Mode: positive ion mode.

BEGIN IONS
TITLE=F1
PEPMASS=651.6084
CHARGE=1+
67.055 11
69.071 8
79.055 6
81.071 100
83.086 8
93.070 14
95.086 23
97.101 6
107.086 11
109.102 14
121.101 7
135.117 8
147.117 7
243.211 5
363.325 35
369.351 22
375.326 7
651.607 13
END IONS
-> A weak lead: CE 18:1, C45H78O2, [M+H]+. Retention 1165 s.

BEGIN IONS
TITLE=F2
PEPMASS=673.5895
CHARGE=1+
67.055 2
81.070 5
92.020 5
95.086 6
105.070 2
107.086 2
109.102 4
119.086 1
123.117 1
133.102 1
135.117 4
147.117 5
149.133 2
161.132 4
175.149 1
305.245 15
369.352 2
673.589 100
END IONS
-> Assigned ions: 147.117 C11H15+, 95.086 C7H11+. Composition C45H78NaO2+; not identified further. Likely class: Steroids and steroid derivatives. Retention 1162 s.

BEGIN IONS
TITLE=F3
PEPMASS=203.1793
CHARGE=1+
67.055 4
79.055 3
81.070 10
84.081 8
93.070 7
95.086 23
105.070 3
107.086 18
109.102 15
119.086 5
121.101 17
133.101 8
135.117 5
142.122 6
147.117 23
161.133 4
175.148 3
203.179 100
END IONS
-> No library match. No formula scored well. Precursor loses C2H4 to 175.148, C3H6 to 161.133, C4H8 to 147.117, C5H8 to 135.117. Fragments with one fitting formula: 147.117 C11H15+, 121.101 C9H13+, 109.102 C8H13+, 107.086 C8H11+, 95.086 C7H11+. Retention 1163 s.

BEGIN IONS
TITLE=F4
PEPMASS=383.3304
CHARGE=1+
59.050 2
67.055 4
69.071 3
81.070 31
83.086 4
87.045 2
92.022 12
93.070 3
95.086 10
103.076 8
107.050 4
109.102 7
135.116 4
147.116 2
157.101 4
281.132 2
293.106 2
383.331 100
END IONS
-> Peaks explained: 95.086 C7H11+, 81.070 C6H9+. Likely formula C27H42O ([M+H]+, ion C27H43O+). Retention 1163 s.
Possible structures for C27H42O [M+H]+ (probability): 3,5-cholestadien-7-one, CC(C)CCCC(C)C1CCC2C3C(=O)C=C4C=CCCC4(C)C3CCC12C: 38%; CC(C)CCCC(C)C1CCC2C3=CC=C4CC(=O)CCC4(C)C3CCC21C: 13%; CC(C)CCCC(C)C1CCC2C3C(C=O)=C4C=CCCC4(C)C3CCC12C: 6%; CC(C)CCCC(C)C1CCC2C3CC(=O)C4=CC=CCC4(C)C3CCC12C: 3%; something else: 40%

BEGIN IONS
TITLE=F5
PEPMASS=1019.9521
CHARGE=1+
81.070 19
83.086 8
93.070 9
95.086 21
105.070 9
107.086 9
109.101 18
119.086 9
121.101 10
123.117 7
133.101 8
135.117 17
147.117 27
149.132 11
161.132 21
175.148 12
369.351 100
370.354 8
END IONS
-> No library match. No formula scored well. Fragments with one fitting formula: 135.117 C10H15+, 121.101 C9H13+, 109.101 C8H13+, 95.086 C7H11+, 81.070 C6H9+. Retention 1166 s.

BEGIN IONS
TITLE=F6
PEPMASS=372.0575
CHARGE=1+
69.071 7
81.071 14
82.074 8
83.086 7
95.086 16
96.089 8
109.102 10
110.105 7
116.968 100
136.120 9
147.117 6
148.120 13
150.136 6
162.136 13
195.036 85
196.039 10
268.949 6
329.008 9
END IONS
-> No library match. Ranked ion formulas (unconfirmed): C16H16FKN3O2S+ (63% of fragment height). The first would be C16H16FN3O2S as [M+K]+. If C16H16FKN3O2S+: fragments: 109.102 C8H13+, 95.086 C7H11+, 81.071 C6H9+, 69.071 C5H9+. Retention 1164 s.

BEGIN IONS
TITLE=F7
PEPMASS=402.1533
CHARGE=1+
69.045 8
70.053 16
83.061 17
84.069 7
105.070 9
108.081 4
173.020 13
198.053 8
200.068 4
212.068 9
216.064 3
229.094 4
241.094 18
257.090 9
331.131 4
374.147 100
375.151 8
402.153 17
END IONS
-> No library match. Ranked ion formulas (unconfirmed): C15H22ClN9NaO+ (95% of fragment height). Fragments with one fitting formula: 105.070 C8H9+, 83.061 C4H7N2+, 69.045 C3H5N2+. Retention 1163 s.

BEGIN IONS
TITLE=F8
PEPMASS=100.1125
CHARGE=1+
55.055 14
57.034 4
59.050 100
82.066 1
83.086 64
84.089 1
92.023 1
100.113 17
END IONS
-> Peaks explained: 83.086 C6H11+, 55.055 C4H7+. Composition C6H14N+; not identified further. Some main peaks are unassigned, so the spectrum may be mixed. Retention 1162 s.

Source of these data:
Mass spectrometer: Q-Exactive MS
Study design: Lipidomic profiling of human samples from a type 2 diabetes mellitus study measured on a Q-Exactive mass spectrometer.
Run type: pooled QC
Data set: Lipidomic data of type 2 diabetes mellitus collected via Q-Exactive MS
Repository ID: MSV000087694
